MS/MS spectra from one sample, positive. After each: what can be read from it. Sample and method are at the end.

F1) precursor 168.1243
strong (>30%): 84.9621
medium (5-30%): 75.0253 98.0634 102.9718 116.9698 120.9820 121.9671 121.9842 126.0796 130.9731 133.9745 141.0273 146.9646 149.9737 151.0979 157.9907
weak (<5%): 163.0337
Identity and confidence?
Reads as inorganic or metal-containing ion. This scan alone may not settle the call. (p = 0.76). Elutes at 9.7 min.

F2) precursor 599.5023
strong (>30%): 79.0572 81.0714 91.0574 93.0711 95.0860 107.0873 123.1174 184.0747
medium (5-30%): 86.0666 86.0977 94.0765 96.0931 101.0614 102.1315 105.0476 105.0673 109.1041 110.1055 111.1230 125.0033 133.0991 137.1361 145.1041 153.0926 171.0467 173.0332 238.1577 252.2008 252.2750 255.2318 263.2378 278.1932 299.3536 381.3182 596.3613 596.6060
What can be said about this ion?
Small ions: 123.1174 C9H15+, 101.0614 C5H9O2+, 95.0860 C7H11+, 93.0711 C7H9+, 86.0977 C5H12N+, 81.0714 C6H9+. Elutes at 6.4 min.

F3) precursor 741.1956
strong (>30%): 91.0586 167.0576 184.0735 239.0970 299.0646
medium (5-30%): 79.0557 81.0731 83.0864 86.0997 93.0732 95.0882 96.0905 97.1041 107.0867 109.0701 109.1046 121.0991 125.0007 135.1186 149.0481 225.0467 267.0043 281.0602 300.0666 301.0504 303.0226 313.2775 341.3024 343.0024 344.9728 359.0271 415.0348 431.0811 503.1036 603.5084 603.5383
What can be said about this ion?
Small ions: 135.1186 C10H15+, 107.0867 C8H11+, 83.0864 C6H11+, 79.0557 C6H7+. Elutes at 6.3 min.

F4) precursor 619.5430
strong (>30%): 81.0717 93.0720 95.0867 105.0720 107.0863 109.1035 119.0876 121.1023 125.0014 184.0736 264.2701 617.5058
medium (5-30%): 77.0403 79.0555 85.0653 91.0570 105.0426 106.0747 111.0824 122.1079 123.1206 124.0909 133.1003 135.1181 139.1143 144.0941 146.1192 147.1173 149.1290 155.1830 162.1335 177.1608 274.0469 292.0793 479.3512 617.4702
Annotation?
Small ions: 147.1173 C11H15+, 146.1192 C7H16NO2+, 135.1181 C10H15+, 121.1023 C9H13+, 107.0863 C8H11+, 95.0867 C7H11+, 79.0555 C6H7+. Elutes at 6.4 min.

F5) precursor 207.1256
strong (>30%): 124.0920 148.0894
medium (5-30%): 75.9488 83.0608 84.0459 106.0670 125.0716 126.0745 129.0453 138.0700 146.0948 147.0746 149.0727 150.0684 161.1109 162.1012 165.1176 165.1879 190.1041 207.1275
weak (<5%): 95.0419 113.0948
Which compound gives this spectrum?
Small ions: 84.0459 C4H6NO+, 83.0608 C4H7N2+. Commonly read as 84.0459 (glutamate or glutamine fragment), though other structures fit. Elutes at 7.8 min.

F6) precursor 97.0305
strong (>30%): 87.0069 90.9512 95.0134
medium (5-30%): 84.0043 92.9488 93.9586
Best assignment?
Small ions: 95.0134 C5H3O2+. Elutes at 9.1 min.

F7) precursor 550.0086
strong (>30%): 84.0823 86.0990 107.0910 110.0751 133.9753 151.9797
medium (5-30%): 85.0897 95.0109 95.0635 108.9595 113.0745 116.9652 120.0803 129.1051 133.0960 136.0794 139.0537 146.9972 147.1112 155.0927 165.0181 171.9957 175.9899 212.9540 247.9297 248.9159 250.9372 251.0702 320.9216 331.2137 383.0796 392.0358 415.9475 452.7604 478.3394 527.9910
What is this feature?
Small ions: 133.0960 C5H13N2O2+, 84.0823 C5H10N+. Commonly read as 84.0823 (lysine or pipecolate immonium), though other structures fit. Elutes at 9.1 min.

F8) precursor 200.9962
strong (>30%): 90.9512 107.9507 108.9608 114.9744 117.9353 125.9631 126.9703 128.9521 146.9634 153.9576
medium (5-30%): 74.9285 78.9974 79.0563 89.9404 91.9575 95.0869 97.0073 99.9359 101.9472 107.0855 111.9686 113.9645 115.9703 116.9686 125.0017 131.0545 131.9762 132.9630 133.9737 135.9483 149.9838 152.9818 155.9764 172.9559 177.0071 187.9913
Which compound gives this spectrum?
Neutral losses: 3 H2O to 146.9634, C2H5NO2 to 125.9631. Elutes at 9.9 min.

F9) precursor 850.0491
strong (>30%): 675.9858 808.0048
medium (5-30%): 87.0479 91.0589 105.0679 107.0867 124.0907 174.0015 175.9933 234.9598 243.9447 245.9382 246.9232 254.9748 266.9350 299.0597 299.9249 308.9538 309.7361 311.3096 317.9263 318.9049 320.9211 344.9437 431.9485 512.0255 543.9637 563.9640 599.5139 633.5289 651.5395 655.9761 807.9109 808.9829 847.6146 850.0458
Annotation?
Neutral losses: C3H6 to 808.0048. Small ions: 107.0867 C8H11+. Elutes at 8.6 min.

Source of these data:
Organisms in the study include: Mus musculus, Trypanosoma cruzi
Mass spectrometer: maXis
Preparation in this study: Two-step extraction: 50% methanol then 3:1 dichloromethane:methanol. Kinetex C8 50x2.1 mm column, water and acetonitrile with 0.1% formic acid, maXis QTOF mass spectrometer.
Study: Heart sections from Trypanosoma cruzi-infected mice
